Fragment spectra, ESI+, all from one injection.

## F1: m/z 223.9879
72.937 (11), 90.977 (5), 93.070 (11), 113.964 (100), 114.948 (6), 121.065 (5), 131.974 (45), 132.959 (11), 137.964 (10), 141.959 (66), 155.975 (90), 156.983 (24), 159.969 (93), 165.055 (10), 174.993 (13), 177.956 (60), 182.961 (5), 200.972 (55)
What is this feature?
Reads as inorganic or metal-containing ion. Elutes at 390 s.

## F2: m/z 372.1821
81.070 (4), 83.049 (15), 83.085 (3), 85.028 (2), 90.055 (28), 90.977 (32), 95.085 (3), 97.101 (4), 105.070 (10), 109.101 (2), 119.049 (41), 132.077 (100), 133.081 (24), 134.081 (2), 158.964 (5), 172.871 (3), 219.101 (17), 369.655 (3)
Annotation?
Ion formula probably C21H26NO5+. A better scan would help confirm this. Elutes at 389 s.

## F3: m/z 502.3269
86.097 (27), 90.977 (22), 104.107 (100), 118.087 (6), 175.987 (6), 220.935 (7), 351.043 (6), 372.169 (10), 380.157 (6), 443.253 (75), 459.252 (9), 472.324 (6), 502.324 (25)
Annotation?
Likely formula C24H50NO6P ([M+Na]+, ion C24H50NNaO6P+). Elutes at 389 s.
Annotated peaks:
502.324 C24H50NNaO6P+ precursor
443.253 C21H41NaO6P+
118.087 C5H12NO2+
104.107 C5H14NO+
86.097 C5H12N+

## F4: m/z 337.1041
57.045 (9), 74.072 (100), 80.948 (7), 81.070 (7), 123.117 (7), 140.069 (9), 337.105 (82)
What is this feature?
Ion formula probably C18H18NaO5+. Another ion of the same compound would help confirm this. Elutes at 389 s.

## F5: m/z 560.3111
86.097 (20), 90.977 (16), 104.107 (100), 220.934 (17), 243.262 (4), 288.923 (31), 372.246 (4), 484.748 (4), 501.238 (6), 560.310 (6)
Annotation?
Likely the lipid LPC 18:1 (C26H52NO7P, [M+K]+). Elutes at 388 s.
Annotated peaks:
560.310 C26H52KNO7P+ precursor
501.238 C23H43KO7P+
104.107 C5H14NO+
86.097 C5H12N+

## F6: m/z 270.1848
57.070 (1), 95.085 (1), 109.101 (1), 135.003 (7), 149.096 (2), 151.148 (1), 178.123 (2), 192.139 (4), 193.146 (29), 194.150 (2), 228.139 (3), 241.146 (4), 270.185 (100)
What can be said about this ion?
Ion formula probably C18H24NO+. A better scan would help confirm this. Elutes at 389 s.
Annotated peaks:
270.185 C18H24NO+ precursor
241.146 C16H19NO+•
228.139 C15H18NO+
193.146 C12H19NO+•
192.139 C12H18NO+
178.123 C11H16NO+
149.096 C10H13O+

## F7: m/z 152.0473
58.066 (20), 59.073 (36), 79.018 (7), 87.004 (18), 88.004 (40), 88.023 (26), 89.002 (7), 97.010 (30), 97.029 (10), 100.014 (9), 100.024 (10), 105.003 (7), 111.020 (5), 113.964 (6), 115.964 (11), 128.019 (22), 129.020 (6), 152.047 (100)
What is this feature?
Fragments with one fitting formula: 97.029 C5H5O2+, 79.018 C5H3O+, 58.066 C3H8N+. Formula: undetermined. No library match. Elutes at 391 s.

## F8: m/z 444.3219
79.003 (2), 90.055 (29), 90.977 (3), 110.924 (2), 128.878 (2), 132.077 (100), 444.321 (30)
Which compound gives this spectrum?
Formula candidates: C26H42N3O3+ (score 0.63, explains 67%). If right, neutral C26H41N3O3, [M+H]+. Assuming C26H42N3O3+: fragment formulas: 132.077 C4H10N3O2+, 90.055 C3H8NO2+. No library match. Elutes at 389 s.
